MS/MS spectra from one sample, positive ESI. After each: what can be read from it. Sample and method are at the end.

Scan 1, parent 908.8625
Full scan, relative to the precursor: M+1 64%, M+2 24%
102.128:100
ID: The ion is C57H114NO6+. Likely class: Glycerolipids. This scan alone may not settle the call. (p = 0.98). Eluted at 727 s. Collision energy 23.

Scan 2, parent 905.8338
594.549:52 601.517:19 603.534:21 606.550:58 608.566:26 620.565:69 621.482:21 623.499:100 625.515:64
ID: The ion is C57H110NO6+. The selected precursor is its M+1 isotope peak. The spectrum may be mixed. Eluted at 726 s. Collision energy 23.

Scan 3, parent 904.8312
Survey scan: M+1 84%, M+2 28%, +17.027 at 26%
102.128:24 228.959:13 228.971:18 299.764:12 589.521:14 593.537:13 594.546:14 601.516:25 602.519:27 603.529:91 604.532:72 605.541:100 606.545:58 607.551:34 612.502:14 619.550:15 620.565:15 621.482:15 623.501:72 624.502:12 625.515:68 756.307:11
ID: Best ion formula, uncertain: C57H110NO6+. Eluted at 726 s. Collision energy 23.

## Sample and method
Organism: Homo sapiens
Instrument: Thermo Orbitrap Exploris 240
Material: cultured fibroblast cells
Time: 72 hours post infection
Strain: HFF-hTERT fibroblasts
Treatment: mock infection
This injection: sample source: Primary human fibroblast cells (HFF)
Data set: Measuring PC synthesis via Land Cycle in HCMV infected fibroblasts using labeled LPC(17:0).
